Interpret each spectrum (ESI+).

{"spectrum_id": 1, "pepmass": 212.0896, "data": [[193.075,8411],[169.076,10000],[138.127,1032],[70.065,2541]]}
[M+H]+ of C13H10N2O; best candidate, uncertain: 1-acetyl beta carboline, CC(=O)c1nccc2c1[nH]c1ccccc12. The selected precursor is its M+1 isotope peak. Confidence 0.68. It comes off at 467 s.

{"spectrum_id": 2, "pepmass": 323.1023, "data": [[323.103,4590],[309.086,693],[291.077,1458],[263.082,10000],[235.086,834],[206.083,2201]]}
[M+H]+ of C18H14N2O4; best candidate, uncertain: COC(=O)c1cc2c([nH]c3ccccc32)c(-c2ccc(CO)o2)n1. Confidence 0.62. It comes off at 497 s.
Chance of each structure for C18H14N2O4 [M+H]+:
  COC(=O)c1cc2c([nH]c3ccccc32)c(-c2ccc(CO)o2)n1 62%
  none of these 38%
Fragment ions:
  323.103 C18H15N2O4+ precursor
  309.086 C17H13N2O4+ (CH2 lost)
  291.077 C17H11N2O3+ (CH4O lost)
  263.082 C16H11N2O2+ (C2H4O2 lost)
  235.086 C15H11N2O+ (C3H4O3 lost)

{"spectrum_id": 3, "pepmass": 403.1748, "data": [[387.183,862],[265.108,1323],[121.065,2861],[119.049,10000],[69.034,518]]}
Ion C22H27O7+, likely [M+H]+ of C22H26O7; structure open. Likely class: Benzene and substituted derivatives. A better scan would help confirm this. Confidence 0.89. It comes off at 548 s.
Chance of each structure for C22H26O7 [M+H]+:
  Cc1ccc(C2OC3COC(c4ccc(CO)cc4)OC3C(C(O)CO)O2)cc1 (in silico) 5%
  Cc1ccc(C2OCC3OC(c4ccc(CO)cc4)OC(C(O)CO)C3O2)cc1 (in silico) 3%
  Cc1ccc(C(=O)OCC(O)C(O)C(O)C2COC(c3ccc(C)cc3)O2)cc1 (in silico) 3%
  none of these 89%
Fragment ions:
  265.108 C14H17O5+
  121.065 C8H9O+
  119.049 C8H7O+
  69.034 C4H5O+

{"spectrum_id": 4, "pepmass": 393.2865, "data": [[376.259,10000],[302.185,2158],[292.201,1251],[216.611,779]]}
[M+NH4]+ of C21H33N3O3; best candidate, uncertain: CC(C)(C)C(=O)Nc1cc(NC(=O)C(C)(C)C)cc(NC(=O)C(C)(C)C)c1. Confidence 0.65. It comes off at 566 s.
Chance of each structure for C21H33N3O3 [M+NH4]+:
  CC(C)(C)C(=O)Nc1cc(NC(=O)C(C)(C)C)cc(NC(=O)C(C)(C)C)c1 65%
  none of these 35%
Fragment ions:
  376.259 C21H34N3O3+ (NH3 lost)
  292.201 C16H26N3O2+

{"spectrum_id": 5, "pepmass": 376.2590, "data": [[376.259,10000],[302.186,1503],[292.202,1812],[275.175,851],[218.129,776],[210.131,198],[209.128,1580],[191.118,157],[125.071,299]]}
[M+H]+ of C21H33N3O3; best candidate, uncertain: CC(C)(C)C(=O)Nc1cc(NC(=O)C(C)(C)C)cc(NC(=O)C(C)(C)C)c1. Likely class: Benzene and substituted derivatives. Confidence 0.69. It comes off at 567 s.
Chance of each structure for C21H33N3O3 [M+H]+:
  CC(C)(C)C(=O)Nc1cc(NC(=O)C(C)(C)C)cc(NC(=O)C(C)(C)C)c1 69%
  none of these 31%
Fragment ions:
  376.259 C21H34N3O3+ precursor
  302.186 C17H24N3O2+ (C4H10O lost)
  275.175 C16H23N2O2+
  218.129 C12H16N3O+
  209.128 C11H17N2O2+
  191.118 C11H15N2O+
  125.071 C6H9N2O+

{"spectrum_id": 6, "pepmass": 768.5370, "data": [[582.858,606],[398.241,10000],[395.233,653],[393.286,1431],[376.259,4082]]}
Ion formula probably C42H70N7O6+. Another ion of the same compound would help confirm this. Confidence 0.78. It comes off at 570 s.

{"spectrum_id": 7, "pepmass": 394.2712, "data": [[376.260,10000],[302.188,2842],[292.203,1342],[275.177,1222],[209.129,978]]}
Ion C21H36N3O4+, likely [M+H]+ of C21H35N3O4; structure open. Confidence 0.79. It comes off at 574 s.
Chance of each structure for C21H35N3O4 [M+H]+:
  CC(C)(C)C(=O)NCC1OC(Cc2cc(CN3CCCCC3)on2)CCC1O (in silico) 10%
  none of these 90%
Fragment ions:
  376.260 C21H34N3O3+ (H2O lost)
  292.203 C16H26N3O2+
  275.177 C16H23N2O2+
  209.129 C11H17N2O2+

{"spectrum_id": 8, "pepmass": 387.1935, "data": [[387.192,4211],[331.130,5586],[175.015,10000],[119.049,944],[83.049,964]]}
Ion formula probably C21H27N2O5+. A better scan would help confirm this. Confidence 0.73. It comes off at 598 s.
Fragment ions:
  387.192 C21H27N2O5+ precursor
  331.130 C17H19N2O5+ (C4H8 lost)
  119.049 C8H7O+
  83.049 C5H7O+

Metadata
Sample origin: Burkholderia cenocepacia
MS platform: impact II
Preparation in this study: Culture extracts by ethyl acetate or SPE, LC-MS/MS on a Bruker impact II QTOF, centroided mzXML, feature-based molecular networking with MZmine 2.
Run details: medium: LB; extract: ethyl acetate; treatment: untreated control; time: 48 h; strain: K562
Project: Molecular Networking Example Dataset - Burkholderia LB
